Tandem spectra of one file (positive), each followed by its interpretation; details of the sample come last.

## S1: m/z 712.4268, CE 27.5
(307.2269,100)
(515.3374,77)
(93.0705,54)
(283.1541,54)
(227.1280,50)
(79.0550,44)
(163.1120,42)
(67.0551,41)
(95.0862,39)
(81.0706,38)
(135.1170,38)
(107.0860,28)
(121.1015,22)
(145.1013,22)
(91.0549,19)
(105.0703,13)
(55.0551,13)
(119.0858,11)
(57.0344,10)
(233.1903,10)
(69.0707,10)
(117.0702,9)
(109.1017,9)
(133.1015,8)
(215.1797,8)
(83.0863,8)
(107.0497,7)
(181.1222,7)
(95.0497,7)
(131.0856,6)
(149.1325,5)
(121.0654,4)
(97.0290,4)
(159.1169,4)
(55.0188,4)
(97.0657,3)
Likely formula C37H58O12 ([M+NH4]+, ion C37H62NO12+). (p = 0.85).
Peak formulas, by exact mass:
55.0551 C4H7+
57.0344 C3H5O+
67.0551 C5H7+
69.0707 C5H9+
79.0550 C6H7+
81.0706 C6H9+
83.0863 C6H11+
91.0549 C7H7+
93.0705 C7H9+
95.0497 C6H7O+
95.0862 C7H11+
105.0703 C8H9+
107.0497 C7H7O+
107.0860 C8H11+
109.1017 C8H13+
117.0702 C9H9+
119.0858 C9H11+
121.0654 C8H9O+
121.1015 C9H13+
131.0856 C10H11+
133.1015 C10H13+
135.1170 C10H15+
145.1013 C11H13+
149.1325 C11H17+
163.1120 C11H15O+
181.1222 C11H17O2+
215.1797 C16H23+
227.1280 C12H19O4+
233.1903 C16H25O+
283.1541 C15H23O5+
307.2269 C19H31O3+
515.3374 C31H47O6+

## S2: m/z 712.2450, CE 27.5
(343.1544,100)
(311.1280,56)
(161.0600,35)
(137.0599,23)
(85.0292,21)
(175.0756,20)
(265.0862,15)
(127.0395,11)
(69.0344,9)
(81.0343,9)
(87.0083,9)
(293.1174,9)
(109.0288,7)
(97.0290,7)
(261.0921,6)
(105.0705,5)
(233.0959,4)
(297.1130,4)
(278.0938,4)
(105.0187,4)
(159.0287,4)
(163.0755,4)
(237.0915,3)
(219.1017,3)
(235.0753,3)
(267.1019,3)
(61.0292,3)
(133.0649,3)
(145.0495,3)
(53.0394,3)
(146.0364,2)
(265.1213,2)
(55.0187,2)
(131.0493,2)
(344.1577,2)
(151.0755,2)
Likely formula C32H38O17 ([M+NH4]+, ion C32H42NO17+). (p = 0.82).
Peak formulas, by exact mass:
69.0344 C4H5O+
81.0343 C5H5O+
85.0292 C4H5O2+
87.0083 C3H3O3+
97.0290 C5H5O2+
105.0705 C8H9+
109.0288 C6H5O2+
127.0395 C6H7O3+
137.0599 C8H9O2+
161.0600 C10H9O2+
175.0756 C11H11O2+
233.0959 C17H13O+
261.0921 C18H13O2+
265.0862 C17H13O3+
293.1174 C19H17O3+
297.1130 C18H17O4+
311.1280 C19H19O4+
343.1544 C20H23O5+

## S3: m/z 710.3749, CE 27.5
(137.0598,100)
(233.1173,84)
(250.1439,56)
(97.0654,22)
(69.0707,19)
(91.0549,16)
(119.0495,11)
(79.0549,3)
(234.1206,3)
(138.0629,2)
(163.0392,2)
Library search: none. Tentative formulas, best first: C36H56NO13+ 0.65. The first would be C36H52O13 as [M+NH4]+. If C36H56NO13+: peaks explained: 250.1439 C14H20NO3+, 233.1173 C14H17O3+, 137.0598 C8H9O2+, 119.0495 C8H7O+, 97.0654 C6H9O+, 91.0549 C7H7+, 69.0707 C5H9+.

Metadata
Species named by the depositors: Adiantum capillus-veneris
MS platform: Q Exactive
Project: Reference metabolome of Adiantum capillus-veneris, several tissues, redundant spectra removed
